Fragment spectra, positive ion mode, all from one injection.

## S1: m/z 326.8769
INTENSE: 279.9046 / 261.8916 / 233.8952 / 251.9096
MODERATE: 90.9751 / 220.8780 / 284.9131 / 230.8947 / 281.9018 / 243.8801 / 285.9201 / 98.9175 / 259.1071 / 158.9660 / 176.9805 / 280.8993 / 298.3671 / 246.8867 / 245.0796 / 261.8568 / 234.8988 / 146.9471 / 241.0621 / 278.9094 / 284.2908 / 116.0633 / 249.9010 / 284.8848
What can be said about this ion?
Reads as inorganic or metal-containing ion. This scan alone may not settle the call. Retention time: 13.4 min.

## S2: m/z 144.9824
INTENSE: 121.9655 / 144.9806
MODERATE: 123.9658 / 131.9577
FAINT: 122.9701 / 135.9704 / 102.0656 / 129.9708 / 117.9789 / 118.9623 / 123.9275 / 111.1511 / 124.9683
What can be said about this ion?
Reads as inorganic or metal-containing ion. Retention time: 13.3 min.

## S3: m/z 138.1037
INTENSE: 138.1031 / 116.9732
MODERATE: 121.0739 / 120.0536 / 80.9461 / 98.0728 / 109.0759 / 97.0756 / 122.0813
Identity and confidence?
Ion formula probably C7H12N3+. This scan alone may not settle the call. Retention time: 13.6 min.

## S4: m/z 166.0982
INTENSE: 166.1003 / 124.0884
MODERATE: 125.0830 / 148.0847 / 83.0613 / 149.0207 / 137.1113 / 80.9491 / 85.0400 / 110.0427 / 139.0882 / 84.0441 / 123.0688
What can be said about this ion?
Formula candidates: C8H12N3O+ 0.73. The first would be C8H11N3O as [M+H]+. Assuming C8H12N3O+: fragment formulas: 85.0400 C3H5N2O+, 84.0441 C4H6NO+, 83.0613 C4H7N2+. Mass differences fit HCN to 139.0882, C2H2O to 124.0884. Retention time: 13.3 min.

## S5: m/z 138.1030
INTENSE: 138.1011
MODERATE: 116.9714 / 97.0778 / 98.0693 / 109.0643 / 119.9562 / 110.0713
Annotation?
Ion formula probably C7H12N3+. This scan alone may not settle the call. Retention time: 13.5 min.

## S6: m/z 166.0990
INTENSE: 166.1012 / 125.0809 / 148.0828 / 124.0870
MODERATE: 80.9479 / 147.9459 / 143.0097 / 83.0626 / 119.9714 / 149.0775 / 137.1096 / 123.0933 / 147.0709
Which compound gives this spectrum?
Ion formula probably C8H12N3O+. This scan alone may not settle the call. Retention time: 13.5 min.

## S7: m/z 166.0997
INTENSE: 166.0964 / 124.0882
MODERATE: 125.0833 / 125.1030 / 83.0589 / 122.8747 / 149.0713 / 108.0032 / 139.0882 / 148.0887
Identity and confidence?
C8H12N3O+; most likely C8H11N3O as [M+H]+. No structure assigned. Retention time: 13.5 min.

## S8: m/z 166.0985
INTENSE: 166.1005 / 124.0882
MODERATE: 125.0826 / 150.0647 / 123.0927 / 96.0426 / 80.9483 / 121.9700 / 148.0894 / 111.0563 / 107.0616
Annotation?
Formula candidates: C8H12N3O+ 0.55. The first would be C8H11N3O as [M+H]+. Assuming C8H12N3O+: main product ions: 150.0647 C7H8N3O+, 123.0927 C7H11N2+, 111.0563 C5H7N2O+, 107.0616 C6H7N2+. Mass differences fit C2H2O to 124.0882, HNCO to 123.0927. Retention time: 13.2 min.

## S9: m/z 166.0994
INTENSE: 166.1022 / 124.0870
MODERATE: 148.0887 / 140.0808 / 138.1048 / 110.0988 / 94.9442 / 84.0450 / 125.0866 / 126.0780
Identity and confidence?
Mass differences fit H2O to 148.0887, CO to 138.1048. Retention time: 13.5 min.

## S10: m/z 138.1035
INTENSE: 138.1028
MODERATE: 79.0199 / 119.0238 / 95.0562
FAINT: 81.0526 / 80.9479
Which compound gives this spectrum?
Ion formula C7H12N3+; adduct and structure open. This scan alone may not settle the call. Retention time: 13.6 min.

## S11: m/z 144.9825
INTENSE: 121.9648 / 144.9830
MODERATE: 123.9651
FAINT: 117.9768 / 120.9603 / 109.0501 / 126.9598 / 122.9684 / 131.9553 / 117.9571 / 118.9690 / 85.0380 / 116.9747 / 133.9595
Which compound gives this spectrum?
Reads as inorganic or metal-containing ion. Retention time: 13.3 min.

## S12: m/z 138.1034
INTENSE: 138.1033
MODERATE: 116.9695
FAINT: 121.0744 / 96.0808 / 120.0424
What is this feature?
Ion formula probably C7H12N3+. This scan alone may not settle the call. Retention time: 13.7 min.

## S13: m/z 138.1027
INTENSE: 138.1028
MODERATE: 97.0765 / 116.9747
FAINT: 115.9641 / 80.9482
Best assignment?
Ion formula C7H12N3+; adduct and structure open. This scan alone may not settle the call. Retention time: 13.7 min.

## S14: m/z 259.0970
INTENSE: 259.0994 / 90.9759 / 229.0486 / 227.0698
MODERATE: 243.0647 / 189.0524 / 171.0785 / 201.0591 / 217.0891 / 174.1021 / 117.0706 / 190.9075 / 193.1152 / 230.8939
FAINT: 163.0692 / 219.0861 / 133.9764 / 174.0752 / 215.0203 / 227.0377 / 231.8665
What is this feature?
Mass differences fit CH4O to 227.0698. Retention time: 13.2 min.

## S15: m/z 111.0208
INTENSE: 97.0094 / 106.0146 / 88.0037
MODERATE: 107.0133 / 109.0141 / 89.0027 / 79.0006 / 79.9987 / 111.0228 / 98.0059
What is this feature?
Ion formula probably C2H8O3P+. This scan alone may not settle the call. Much of the strong signal is not assigned to this ion. Retention time: 13.7 min.

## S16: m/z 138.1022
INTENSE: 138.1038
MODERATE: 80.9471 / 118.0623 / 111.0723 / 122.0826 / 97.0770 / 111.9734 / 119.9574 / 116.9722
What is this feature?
Ion formula C7H12N3+; adduct and structure open. This scan alone may not settle the call. Retention time: 13.6 min.

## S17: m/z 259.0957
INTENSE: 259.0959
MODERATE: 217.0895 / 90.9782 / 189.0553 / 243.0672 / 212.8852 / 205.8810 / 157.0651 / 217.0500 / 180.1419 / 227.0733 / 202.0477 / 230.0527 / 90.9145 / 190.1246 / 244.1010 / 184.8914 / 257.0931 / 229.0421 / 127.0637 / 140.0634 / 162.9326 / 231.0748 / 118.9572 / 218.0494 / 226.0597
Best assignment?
Ion formula probably C15H15O4+. Retention time: 13.2 min.

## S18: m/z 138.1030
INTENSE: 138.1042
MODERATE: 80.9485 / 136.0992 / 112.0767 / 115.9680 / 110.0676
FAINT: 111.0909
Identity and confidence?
Mass differences fit HCN to 111.0909. Retention time: 13.6 min.

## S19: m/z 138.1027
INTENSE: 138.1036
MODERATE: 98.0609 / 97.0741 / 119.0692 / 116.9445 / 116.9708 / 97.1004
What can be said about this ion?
Ion formula probably C7H12N3+. This scan alone may not settle the call. Retention time: 13.5 min.

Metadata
Organism or sample type: Citrus sinensis
Instrument: maXis 4G
Preparation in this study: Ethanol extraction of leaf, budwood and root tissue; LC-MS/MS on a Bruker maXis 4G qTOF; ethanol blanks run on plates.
This injection: health: Sick; strain: Hamlin scion; setting: orchard grove; extract: ethanol; genotype: rootstock Swingle; disease rating: 5; material: Roots
Data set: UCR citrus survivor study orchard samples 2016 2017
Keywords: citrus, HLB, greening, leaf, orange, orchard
